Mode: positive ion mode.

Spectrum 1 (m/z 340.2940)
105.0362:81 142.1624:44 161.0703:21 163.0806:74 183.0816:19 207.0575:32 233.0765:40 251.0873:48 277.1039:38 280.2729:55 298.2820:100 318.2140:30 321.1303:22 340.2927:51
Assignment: Neutral losses: C2H2O to 298.2820, C2H4O2 to 280.2729. No formula scored well. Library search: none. RT = 446 s

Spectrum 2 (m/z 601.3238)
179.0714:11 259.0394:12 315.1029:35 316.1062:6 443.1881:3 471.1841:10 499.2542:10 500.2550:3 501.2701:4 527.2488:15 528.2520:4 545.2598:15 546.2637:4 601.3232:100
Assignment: Neutral losses: C4H8 to 545.2598. Ranked ion formulas (unconfirmed): C30H49O12+ (score 0.15, explains 97%). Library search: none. RT = 492 s

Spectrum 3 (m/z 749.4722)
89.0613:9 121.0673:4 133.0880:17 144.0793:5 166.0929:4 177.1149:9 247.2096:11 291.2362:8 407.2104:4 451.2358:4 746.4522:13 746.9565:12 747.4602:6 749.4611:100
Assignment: By mass alone: 89.0613 C4H9O2+. Commonly read as 89.0613 (polyethylene glycol unit), though other structures fit. No formula scored well. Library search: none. RT = 416 s

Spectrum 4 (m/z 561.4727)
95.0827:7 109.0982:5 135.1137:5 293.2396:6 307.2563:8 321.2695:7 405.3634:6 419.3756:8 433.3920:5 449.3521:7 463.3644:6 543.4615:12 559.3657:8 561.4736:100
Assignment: Neutral losses: H2O to 543.4615. No formula scored well. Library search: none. RT = 410 s

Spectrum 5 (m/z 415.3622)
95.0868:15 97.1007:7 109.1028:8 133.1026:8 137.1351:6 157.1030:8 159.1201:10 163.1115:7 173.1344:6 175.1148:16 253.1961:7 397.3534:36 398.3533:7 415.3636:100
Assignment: Neutral losses: H2O to 397.3534. By mass alone: 97.1007 C7H13+, 95.0868 C7H11+. No formula scored well. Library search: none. RT = 551 s

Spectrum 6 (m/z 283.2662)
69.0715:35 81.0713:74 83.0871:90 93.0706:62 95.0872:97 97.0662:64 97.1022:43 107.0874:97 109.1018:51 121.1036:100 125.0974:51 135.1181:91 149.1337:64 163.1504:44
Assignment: Composition C18H35O2+; not identified further. This scan alone may not settle the call. Estimated probability 0.98. RT = 514 s.
Annotated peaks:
149.1337 = C11H17+ loss of C7H18O2
135.1181 = C10H15+ loss of C8H20O2
125.0974 = C8H13O+ loss of C10H22O
109.1018 = C8H13+ loss of C10H22O2
97.1022 = C7H13+ loss of C11H22O2
97.0662 = C6H9O+ loss of C12H26O
93.0706 = C7H9+ loss of C11H26O2
83.0871 = C6H11+
81.0713 = C6H9+
69.0715 = C5H9+

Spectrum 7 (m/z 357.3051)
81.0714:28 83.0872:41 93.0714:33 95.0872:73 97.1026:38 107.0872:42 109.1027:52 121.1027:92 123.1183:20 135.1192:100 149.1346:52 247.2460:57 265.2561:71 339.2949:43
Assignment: Neutral losses: H2O to 339.2949. By mass alone: 123.1183 C9H15+, 121.1027 C9H13+, 109.1027 C8H13+, 97.1026 C7H13+, 95.0872 C7H11+, 93.0714 C7H9+, 81.0714 C6H9+. No formula scored well. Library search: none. RT = 486 s

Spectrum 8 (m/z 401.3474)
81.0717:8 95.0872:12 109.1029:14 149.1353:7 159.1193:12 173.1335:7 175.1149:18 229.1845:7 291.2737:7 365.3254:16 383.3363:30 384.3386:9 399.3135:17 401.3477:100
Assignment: Neutral losses: H2O to 383.3363, 2 H2O to 365.3254. No formula scored well. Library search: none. RT = 535 s

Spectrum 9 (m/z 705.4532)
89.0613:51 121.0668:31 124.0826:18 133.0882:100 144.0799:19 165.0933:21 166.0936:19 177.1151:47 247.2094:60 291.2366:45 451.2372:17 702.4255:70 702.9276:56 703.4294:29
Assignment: By mass alone: 89.0613 C4H9O2+. Commonly read as 89.0613 (polyethylene glycol unit), though other structures fit. No formula scored well. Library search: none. RT = 416 s

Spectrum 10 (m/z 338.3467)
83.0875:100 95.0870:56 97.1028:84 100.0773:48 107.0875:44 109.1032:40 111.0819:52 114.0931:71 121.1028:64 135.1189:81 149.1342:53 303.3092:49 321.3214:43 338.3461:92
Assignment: Neutral losses: NH3 to 321.3214, H2O + NH3 to 303.3092. By mass alone: 111.0819 C7H11O+, 100.0773 C5H10NO+, 95.0870 C7H11+. No formula scored well. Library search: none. RT = 551 s

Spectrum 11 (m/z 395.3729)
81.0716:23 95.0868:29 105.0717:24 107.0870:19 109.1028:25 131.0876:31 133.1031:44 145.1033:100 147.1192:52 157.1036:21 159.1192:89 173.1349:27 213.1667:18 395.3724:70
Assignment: By mass alone: 109.1028 C8H13+, 107.0870 C8H11+, 95.0868 C7H11+, 81.0716 C6H9+. No formula scored well. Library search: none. RT = 556 s

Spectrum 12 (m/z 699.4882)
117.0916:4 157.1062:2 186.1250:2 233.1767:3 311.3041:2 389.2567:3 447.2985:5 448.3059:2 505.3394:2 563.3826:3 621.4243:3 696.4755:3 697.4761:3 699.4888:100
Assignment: Tentative composition C39H72O8P+. Another ion of the same compound would help confirm this. RT = 540 s

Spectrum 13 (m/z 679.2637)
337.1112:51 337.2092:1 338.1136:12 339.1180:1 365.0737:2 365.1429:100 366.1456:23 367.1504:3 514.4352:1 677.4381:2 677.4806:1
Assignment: Ranked ion formulas (unconfirmed): C33H43O15+ (score 0.30, explains 87%). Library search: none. RT = 491 s

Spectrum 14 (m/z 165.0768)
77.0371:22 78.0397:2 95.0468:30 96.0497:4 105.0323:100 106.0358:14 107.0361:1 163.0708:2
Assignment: Ranked ion formulas (unconfirmed): C7H9N4O+ (score 0.62, explains 72%). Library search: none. RT = 407 s

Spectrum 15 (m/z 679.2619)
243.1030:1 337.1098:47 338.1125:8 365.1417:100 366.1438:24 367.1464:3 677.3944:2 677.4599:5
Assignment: Ranked ion formulas (unconfirmed): C33H43O15+ (score 0.36, explains 89%). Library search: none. RT = 523 s

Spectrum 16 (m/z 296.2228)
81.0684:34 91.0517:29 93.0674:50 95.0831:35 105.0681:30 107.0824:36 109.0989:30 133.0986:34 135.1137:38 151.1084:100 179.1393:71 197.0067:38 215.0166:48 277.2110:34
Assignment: Composition C17H30NO3+; not identified further. Some main peaks are unassigned, so the spectrum may be mixed. RT = 404 s

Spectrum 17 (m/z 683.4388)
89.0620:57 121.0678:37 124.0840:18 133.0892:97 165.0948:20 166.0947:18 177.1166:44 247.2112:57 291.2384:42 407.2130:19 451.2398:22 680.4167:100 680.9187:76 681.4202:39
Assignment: Tentative composition C35H64NaO11+. This scan alone may not settle the call. RT = 417 s

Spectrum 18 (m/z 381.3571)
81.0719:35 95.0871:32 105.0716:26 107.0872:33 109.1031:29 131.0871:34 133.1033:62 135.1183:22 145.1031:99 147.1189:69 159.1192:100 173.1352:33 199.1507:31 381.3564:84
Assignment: By mass alone: 135.1183 C10H15+, 95.0871 C7H11+. No formula scored well. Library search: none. RT = 538 s

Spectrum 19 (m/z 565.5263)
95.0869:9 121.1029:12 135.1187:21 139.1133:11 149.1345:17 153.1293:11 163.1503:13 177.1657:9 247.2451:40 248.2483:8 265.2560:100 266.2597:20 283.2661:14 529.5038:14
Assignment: Composition C36H69O4+; not identified further. This scan alone may not settle the call. Some main peaks are unassigned, so the spectrum may be mixed. RT = 511 s

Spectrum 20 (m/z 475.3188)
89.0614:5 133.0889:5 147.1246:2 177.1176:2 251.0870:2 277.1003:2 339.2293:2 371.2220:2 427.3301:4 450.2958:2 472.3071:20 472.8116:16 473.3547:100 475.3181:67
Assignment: Tentative composition C27H43N2O5+. This spectrum alone may not be enough to confirm it. Some main peaks are unassigned, so the spectrum may be mixed. RT = 430 s

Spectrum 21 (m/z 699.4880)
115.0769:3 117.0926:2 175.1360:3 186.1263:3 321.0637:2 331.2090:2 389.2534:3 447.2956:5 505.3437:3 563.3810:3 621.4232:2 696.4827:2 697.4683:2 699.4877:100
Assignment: By mass alone: 117.0926 C6H13O2+, 115.0769 C6H11O2+. No formula scored well. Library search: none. RT = 543 s

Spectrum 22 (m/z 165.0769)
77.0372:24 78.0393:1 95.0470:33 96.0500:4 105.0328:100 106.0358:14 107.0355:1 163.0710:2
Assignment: Ranked ion formulas (unconfirmed): C7H9N4O+ (score 0.88, explains 73%). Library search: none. RT = 410 s

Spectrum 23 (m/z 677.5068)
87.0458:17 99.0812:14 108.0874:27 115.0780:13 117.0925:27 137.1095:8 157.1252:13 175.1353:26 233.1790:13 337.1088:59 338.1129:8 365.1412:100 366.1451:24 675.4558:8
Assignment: Tentative composition C37H70N2NaO7+. This scan alone may not settle the call. RT = 540 s

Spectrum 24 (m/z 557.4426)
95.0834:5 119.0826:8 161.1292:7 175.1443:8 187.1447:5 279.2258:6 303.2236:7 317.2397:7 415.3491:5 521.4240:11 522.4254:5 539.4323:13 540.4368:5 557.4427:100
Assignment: Neutral losses: H2O to 539.4323, 2 H2O to 521.4240. No formula scored well. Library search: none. RT = 393 s

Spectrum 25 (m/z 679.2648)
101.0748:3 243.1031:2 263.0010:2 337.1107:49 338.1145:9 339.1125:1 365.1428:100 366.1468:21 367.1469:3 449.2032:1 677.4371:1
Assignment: Ranked ion formulas (unconfirmed): C33H43O15+ (score 0.27, explains 92%). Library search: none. RT = 493 s

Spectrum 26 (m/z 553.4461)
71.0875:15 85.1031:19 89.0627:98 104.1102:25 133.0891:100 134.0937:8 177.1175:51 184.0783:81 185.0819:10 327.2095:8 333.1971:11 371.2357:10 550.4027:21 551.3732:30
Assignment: Tentative composition C28H61N2O8+. Another ion of the same compound would help confirm this. Some main peaks are unassigned, so the spectrum may be mixed. RT = 437 s

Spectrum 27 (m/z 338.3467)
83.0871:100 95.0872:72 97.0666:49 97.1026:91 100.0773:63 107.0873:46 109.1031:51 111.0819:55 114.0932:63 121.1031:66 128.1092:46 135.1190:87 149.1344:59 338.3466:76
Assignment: By mass alone: 111.0819 C7H11O+, 100.0773 C5H10NO+, 97.1026 C7H13+, 83.0871 C6H11+. No formula scored well. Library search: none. RT = 552 s

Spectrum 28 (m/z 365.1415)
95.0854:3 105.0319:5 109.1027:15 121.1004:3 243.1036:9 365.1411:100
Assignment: By mass alone: 109.1027 C8H13+. Ranked ion formulas (unconfirmed): C22H22ClN2O+ (score 0.24, explains 100%); C19H25O5S+ (score 0.18, explains 100%); C22H21O5+ (score 0.09, explains 100%). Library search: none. RT = 520 s

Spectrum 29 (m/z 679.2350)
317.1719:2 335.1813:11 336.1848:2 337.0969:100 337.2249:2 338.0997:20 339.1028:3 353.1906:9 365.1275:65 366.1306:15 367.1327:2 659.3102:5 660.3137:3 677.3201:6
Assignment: Ranked ion formulas (unconfirmed): C43H35O8+ (score 0.10, explains 87%). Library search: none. RT = 394 s

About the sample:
Sample origin: Homo sapiens
Acquired on: maXis
Preparation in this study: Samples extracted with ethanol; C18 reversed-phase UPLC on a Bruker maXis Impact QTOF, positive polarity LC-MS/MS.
Material: feces
Clinical group: healthy late preterm infant
Method: C18 RP-UPLC maXis Impact positive mode
